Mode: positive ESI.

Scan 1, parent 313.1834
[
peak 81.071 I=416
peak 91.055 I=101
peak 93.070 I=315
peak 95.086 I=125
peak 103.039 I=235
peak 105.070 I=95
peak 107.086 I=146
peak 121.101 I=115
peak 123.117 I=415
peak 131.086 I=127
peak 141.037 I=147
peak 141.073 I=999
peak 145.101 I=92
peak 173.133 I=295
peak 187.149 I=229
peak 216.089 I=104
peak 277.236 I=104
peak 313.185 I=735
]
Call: Formula candidates: C17H29O3S+ 0.86. Under C17H29O3S+: assigned ions: 187.149 C14H19+, 173.133 C13H17+, 141.073 C8H13S+, 141.037 C7H9OS+, 131.086 C10H11+, 123.117 C9H15+, 121.101 C9H13+, 107.086 C8H11+, 105.070 C8H9+, 103.039 C4H7O3+, 95.086 C7H11+, 93.070 C7H9+, 91.055 C7H7+, 81.071 C6H9+. It comes off at 296 s.

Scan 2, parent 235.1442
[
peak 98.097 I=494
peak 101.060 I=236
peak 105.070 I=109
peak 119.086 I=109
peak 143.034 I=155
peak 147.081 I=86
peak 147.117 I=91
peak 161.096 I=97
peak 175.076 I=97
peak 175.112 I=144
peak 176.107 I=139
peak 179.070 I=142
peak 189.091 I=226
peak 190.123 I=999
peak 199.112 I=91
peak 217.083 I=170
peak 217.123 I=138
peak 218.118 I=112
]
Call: Neutral losses: NH3 to 218.118, CH3NO to 190.123. Formula candidates: C13H19N2O2+ 0.83. The first would be C13H18N2O2 as [M+H]+. Under C13H19N2O2+: fragment formulas: 218.118 C13H16NO2+, 190.123 C12H16NO+, 176.107 C11H14NO+, 175.112 C12H15O+, 175.076 C11H11O2+, 161.096 C11H13O+, 147.117 C11H15+, 147.081 C10H11O+, 119.086 C9H11+, 105.070 C8H9+, 101.060 C5H9O2+, 98.097 C6H12N+. It comes off at 298 s.

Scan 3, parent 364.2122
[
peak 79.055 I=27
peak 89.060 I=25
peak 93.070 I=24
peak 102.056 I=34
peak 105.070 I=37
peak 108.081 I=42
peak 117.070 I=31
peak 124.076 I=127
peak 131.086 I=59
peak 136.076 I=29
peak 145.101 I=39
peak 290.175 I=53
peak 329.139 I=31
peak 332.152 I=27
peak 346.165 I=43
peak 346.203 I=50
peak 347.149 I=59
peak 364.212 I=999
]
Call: Tentative composition C20H30NO5+. Confidence 0.84. It comes off at 298 s.
Peaks: 79.055 C6H7+; 93.070 C7H9+; 102.056 C4H8NO2+; 105.070 C8H9+; 108.081 C7H10N+; 117.070 C9H9+; 124.076 C7H10NO+; 131.086 C10H11+; 136.076 C8H10NO+; 346.203 C20H28NO4+ (loss of H2O); 364.212 C20H30NO5+ (precursor)

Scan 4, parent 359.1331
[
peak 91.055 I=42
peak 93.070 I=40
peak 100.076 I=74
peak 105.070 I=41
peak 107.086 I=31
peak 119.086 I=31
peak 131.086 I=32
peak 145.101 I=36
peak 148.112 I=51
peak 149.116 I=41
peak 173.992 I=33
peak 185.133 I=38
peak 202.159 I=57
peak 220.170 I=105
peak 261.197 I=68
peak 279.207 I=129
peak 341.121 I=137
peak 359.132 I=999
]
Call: By mass alone: 148.112 C10H14N+, 131.086 C10H11+, 119.086 C9H11+, 107.086 C8H11+, 105.070 C8H9+, 100.076 C5H10NO+, 93.070 C7H9+, 91.055 C7H7+. It comes off at 299 s.

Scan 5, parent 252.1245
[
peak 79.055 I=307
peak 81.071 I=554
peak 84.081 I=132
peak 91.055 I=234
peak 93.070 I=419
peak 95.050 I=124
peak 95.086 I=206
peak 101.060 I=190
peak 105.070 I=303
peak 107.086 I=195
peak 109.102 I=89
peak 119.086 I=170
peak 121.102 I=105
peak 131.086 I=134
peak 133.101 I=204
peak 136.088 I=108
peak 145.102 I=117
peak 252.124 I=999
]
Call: Tentative composition C13H18NO4+. Confidence 0.79. It comes off at 300 s.
Peaks: 79.055 C6H7+ (loss of C7H11NO4); 81.071 C6H9+ (loss of C7H9NO4); 84.081 C5H10N+ (loss of C8H8O4); 91.055 C7H7+ (loss of C6H11NO4); 93.070 C7H9+ (loss of C6H9NO4); 95.050 C6H7O+ (loss of C7H11NO3); 95.086 C7H11+ (loss of C6H7NO4); 101.060 C5H9O2+ (loss of C8H9NO2); 105.070 C8H9+ (loss of C5H9NO4); 107.086 C8H11+ (loss of C5H7NO4); 109.102 C8H13+ (loss of C5H5NO4); 119.086 C9H11+ (loss of C4H7NO4); 121.102 C9H13+ (loss of C4H5NO4); 131.086 C10H11+ (loss of C3H7NO4); 136.088 C9H12O+•; 252.124 C13H18NO4+ (precursor)

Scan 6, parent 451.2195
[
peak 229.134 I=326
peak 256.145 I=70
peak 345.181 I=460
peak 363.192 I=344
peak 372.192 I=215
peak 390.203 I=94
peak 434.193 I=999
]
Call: Tentative composition C21H31N4O7+. Confidence 0.55. It comes off at 304 s.
Peaks: 229.134 C14H17N2O+; 256.145 C15H18N3O+ (loss of C6H13NO6); 345.181 C19H25N2O4+ (loss of C2H6N2O3); 363.192 C19H27N2O5+ (loss of C2H4N2O2); 372.192 C17H28N2O7+•; 390.203 C20H28N3O5+ (loss of CH3NO2); 434.193 C21H28N3O7+ (loss of NH3)

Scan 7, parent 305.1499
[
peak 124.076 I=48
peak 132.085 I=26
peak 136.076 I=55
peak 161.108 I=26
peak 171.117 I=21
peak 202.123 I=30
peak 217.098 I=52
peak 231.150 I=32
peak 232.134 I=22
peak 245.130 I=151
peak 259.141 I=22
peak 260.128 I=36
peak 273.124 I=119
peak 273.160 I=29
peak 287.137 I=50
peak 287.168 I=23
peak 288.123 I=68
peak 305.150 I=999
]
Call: Likely formula C16H20N2O4 ([M+H]+, ion C16H21N2O4+). Confidence 0.85. It comes off at 305 s.
Peaks: 124.076 C7H10NO+ (loss of C9H11NO3); 136.076 C8H10NO+ (loss of C8H11NO3); 161.108 C10H13N2+ (loss of C6H8O4); 171.117 C13H15+ (loss of C3H6N2O4); 202.123 C13H16NO+ (loss of C3H5NO3); 217.098 C12H13N2O2+ (loss of C4H8O2); 231.150 C14H19N2O+ (loss of C2H2O3); 232.134 C14H18NO2+ (loss of C2H3NO2); 245.130 C14H17N2O2+ (loss of C2H4O2); 273.124 C15H17N2O3+ (loss of CH4O); 305.150 C16H21N2O4+ (precursor)

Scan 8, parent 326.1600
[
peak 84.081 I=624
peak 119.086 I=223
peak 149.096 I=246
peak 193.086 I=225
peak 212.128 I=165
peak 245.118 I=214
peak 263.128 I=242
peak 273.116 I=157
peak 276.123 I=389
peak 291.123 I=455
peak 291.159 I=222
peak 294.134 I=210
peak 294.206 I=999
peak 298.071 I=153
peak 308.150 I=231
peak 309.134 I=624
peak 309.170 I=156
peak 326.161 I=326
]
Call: Composition C16H24NO6+; not identified further. Confidence 1.00. It comes off at 306 s.
Peaks: 119.086 C9H11+; 149.096 C10H13O+ (loss of C6H11NO5); 193.086 C11H13O3+ (loss of C5H11NO3); 212.128 C11H18NO3+ (loss of C5H6O3); 245.118 C15H17O3+ (loss of CH7NO3); 263.128 C15H19O4+ (loss of CH5NO2); 276.123 C15H18NO4+ (loss of CH6O2); 291.123 C16H19O5+ (loss of H2O + NH3); 294.134 C15H20NO5+ (loss of CH4O); 308.150 C16H22NO5+ (loss of H2O); 309.134 C16H21O6+ (loss of NH3); 326.161 C16H24NO6+ (precursor)

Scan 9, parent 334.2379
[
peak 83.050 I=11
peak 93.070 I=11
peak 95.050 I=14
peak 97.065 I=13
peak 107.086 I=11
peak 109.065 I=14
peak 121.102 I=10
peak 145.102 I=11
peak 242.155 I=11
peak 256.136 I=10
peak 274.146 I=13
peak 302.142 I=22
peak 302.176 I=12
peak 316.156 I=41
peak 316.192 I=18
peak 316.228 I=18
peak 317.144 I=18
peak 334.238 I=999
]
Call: Tentative composition C20H32NO3+. Confidence 0.87. It comes off at 307 s.
Peaks: 83.050 C5H7O+; 93.070 C7H9+; 95.050 C6H7O+; 97.065 C6H9O+; 107.086 C8H11+; 109.065 C7H9O+; 121.102 C9H13+; 316.228 C20H30NO2+ (loss of H2O); 334.238 C20H32NO3+ (precursor)

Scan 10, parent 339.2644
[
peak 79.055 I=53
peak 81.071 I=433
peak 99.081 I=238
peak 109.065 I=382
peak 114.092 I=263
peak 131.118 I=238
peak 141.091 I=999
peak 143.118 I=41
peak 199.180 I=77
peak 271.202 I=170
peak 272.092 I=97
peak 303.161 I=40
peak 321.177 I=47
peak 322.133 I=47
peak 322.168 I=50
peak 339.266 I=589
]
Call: Tentative composition C19H35N2O3+. Confidence 0.75. It comes off at 308 s.
Peaks: 79.055 C6H7+; 81.071 C6H9+; 99.081 C6H11O+; 109.065 C7H9O+; 114.092 C6H12NO+; 131.118 C6H15N2O+; 141.091 C8H13O2+ (loss of C11H22N2O); 143.118 C7H15N2O+ (loss of C12H20O2); 199.180 C11H23N2O+ (loss of C8H12O2); 339.266 C19H35N2O3+ (precursor)

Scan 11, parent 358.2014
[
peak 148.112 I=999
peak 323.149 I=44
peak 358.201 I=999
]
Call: Tentative composition C21H28NO4+. Another ion of the same compound would help confirm this. Confidence 0.64. It comes off at 308 s.
Peaks: 148.112 C10H14N+; 358.201 C21H28NO4+ (precursor)

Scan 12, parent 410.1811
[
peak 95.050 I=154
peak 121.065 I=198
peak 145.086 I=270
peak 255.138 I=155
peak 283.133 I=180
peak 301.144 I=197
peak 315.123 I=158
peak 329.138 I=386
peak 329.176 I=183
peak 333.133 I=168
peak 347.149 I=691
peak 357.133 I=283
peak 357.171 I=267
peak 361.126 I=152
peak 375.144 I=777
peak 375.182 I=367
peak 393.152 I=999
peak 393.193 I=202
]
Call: Likely formula C20H24O8 ([M+NH4]+, ion C20H28NO8+). Confidence 0.94. It comes off at 309 s.
Peaks: 95.050 C6H7O+; 121.065 C8H9O+; 283.133 C18H19O3+ (loss of C2H9NO5); 301.144 C18H21O4+ (loss of C2H7NO4); 315.123 C18H19O5+ (loss of C2H9NO3); 375.144 C20H23O7+ (loss of H2O + NH3)

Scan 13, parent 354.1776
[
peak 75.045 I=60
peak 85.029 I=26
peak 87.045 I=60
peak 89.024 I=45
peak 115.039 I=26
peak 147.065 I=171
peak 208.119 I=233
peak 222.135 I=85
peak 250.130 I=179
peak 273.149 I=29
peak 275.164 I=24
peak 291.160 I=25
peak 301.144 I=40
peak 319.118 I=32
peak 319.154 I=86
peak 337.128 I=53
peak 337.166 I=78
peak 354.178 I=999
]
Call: Neutral losses: C6H10O4 to 208.119. By mass alone: 115.039 C5H7O3+, 89.024 C3H5O3+, 87.045 C4H7O2+, 85.029 C4H5O2+, 75.045 C3H7O2+. It comes off at 310 s.

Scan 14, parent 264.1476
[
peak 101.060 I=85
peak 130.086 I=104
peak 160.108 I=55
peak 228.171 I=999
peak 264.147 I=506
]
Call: Neutral losses: HCl to 228.171. By mass alone: 160.108 C6H14N3O2+, 130.086 C6H12NO2+, 101.060 C5H9O2+. Formula candidates: C11H23ClN3O2+ 0.09. It comes off at 311 s.

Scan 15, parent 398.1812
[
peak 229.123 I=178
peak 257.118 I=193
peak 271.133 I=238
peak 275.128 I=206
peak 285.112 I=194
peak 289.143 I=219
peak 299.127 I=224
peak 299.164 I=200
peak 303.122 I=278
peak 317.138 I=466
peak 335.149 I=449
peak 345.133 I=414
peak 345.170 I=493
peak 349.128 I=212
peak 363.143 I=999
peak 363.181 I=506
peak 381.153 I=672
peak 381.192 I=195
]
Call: Composition C19H28NO8+; not identified further. A better scan would help confirm this. It comes off at 311 s.

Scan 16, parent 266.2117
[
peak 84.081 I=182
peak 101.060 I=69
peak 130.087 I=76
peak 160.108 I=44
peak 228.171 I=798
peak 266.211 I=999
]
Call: Tentative composition C16H28NO2+. This spectrum alone may not be enough to confirm it. It comes off at 312 s.

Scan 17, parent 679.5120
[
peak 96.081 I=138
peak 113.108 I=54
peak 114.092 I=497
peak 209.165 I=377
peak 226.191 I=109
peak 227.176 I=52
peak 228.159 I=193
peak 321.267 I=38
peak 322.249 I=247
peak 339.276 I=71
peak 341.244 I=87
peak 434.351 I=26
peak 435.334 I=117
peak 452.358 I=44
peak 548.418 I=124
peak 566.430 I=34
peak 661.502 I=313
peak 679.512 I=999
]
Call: Tentative composition C36H67N6O6+. A better scan would help confirm this. Confidence 0.88. It comes off at 315 s.
Peaks: 96.081 C6H10N+; 113.108 C6H13N2+; 114.092 C6H12NO+; 209.165 C12H21N2O+; 226.191 C12H24N3O+; 227.176 C12H23N2O2+; 321.267 C18H33N4O+; 322.249 C16H30N6O+•; 339.276 C18H35N4O2+; 341.244 C18H33N2O4+; 434.351 C24H44N5O2+; 435.334 C24H43N4O3+; 548.418 C30H54N5O4+ (loss of C6H13NO2); 566.430 C30H56N5O5+ (loss of C6H11NO); 661.502 C36H65N6O5+ (loss of H2O); 679.512 C36H67N6O6+ (precursor)

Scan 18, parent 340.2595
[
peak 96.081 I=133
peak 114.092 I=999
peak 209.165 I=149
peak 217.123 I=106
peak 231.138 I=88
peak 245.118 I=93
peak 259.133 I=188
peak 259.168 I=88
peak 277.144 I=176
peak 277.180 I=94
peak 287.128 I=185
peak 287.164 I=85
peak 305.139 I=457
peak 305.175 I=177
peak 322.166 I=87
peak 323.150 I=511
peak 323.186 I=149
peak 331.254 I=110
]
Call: Tentative composition C18H34N3O3+. A better scan would help confirm this. Some main peaks are unassigned, so the spectrum may be mixed. It comes off at 315 s.

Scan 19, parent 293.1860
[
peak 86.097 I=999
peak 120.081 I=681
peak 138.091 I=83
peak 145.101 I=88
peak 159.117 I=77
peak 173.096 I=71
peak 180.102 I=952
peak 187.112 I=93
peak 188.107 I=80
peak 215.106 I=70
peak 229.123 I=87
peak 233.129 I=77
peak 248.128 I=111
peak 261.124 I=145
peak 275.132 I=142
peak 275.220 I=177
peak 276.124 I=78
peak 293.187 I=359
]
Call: Tentatively COC(=O)C(Cc1ccccc1)NC(=O)C(N)CC(C)C or a related isomer (C16H24N2O3, [M+H]+). Class: Carboxylic acids and derivatives. Confidence 0.52. It comes off at 315 s.
Chance of each structure for C16H24N2O3 [M+H]+: 39% COC(=O)C(Cc1ccccc1)NC(=O)C(N)CC(C)C; 61% something else
Peaks: 86.097 C5H12N+; 120.081 C8H10N+ (loss of C8H15NO3); 138.091 C8H12NO+ (loss of C8H13NO2); 159.117 C12H15+ (loss of C4H10N2O3); 173.096 C12H13O+ (loss of C4H12N2O2); 180.102 C10H14NO2+ (loss of C6H11NO); 187.112 C13H15O+ (loss of C3H10N2O2); 229.123 C15H17O2+ (loss of CH8N2O); 233.129 C13H17N2O2+ (loss of C3H8O); 293.187 C16H25N2O3+ (precursor)

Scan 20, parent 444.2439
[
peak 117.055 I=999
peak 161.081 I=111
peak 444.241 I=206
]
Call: Likely formula C18H34O11 ([M+NH4]+, ion C18H38NO11+). Class: Carboxylic acids and derivatives. Confidence 0.81. It comes off at 316 s.
Chance of each structure for C18H34O11 [M+NH4]+: 18% O=C(O)CCOCCOCCOCCOCCOCCOCCOCCC(=O)O; 16% COC(=O)COCCOCCOCCOCCOCCOCCOCC(=O)OC; 66% something else
Peaks: 117.055 C5H9O3+; 161.081 C7H13O4+; 444.241 C18H38NO11+ (precursor)

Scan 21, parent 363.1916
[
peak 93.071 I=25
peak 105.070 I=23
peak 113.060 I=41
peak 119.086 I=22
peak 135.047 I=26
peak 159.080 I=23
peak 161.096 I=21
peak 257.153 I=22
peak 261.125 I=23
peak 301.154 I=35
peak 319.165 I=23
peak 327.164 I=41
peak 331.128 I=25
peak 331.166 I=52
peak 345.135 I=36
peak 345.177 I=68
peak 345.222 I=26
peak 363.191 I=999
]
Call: Reads as calcium adduct ion (CaC13H34NO6Na+). A better scan would help confirm this. Confidence 0.58. It comes off at 316 s.

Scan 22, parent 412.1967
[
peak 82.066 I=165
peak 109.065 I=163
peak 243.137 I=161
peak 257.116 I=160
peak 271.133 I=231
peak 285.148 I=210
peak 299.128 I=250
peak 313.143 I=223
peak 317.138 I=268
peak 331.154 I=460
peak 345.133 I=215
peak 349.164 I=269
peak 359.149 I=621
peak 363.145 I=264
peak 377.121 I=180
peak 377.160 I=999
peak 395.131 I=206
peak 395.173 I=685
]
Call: Likely formula C20H26O8 ([M+NH4]+, ion C20H30NO8+). It comes off at 317 s.

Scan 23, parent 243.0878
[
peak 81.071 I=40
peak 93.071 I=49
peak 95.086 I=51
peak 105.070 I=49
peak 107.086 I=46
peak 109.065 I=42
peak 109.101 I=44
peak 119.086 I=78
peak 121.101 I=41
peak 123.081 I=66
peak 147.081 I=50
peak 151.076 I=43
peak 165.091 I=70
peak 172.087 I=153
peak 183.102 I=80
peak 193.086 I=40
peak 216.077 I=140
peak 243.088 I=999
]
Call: Likely lumichrome, Cc1cc2nc3[nH]c(=O)[nH]c(=O)c3nc2cc1C or a close isomer (C12H10N4O2, [M+H]+). It comes off at 318 s.

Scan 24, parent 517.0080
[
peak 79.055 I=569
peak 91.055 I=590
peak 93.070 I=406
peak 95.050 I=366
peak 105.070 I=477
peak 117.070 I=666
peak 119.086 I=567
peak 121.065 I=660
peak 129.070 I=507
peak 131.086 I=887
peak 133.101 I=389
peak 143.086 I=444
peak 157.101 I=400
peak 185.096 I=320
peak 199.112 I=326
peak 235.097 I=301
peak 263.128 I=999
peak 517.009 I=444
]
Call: By mass alone: 143.086 C11H11+, 131.086 C10H11+, 129.070 C10H9+, 121.065 C8H9O+, 119.086 C9H11+, 117.070 C9H9+, 105.070 C8H9+, 95.050 C6H7O+, 93.070 C7H9+, 91.055 C7H7+, 79.055 C6H7+. It comes off at 323 s.

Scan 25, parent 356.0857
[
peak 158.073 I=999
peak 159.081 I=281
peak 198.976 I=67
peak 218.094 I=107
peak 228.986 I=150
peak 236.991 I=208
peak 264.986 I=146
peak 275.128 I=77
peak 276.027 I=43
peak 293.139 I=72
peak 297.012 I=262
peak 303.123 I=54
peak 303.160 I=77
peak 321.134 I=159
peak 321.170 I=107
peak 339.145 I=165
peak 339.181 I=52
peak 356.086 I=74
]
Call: Neutral losses: C3H9N to 297.012. Formula candidates: C15H15N3NaO6+ 0.08. It comes off at 325 s.

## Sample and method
Source given for the study: environmental samples
Mass spectrometer: Q Exactive
Study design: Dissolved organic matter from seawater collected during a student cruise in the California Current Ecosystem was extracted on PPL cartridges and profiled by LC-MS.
Extract: solid-phase extraction, PPL cartridge
Material: seawater dissolved organic matter
Setting: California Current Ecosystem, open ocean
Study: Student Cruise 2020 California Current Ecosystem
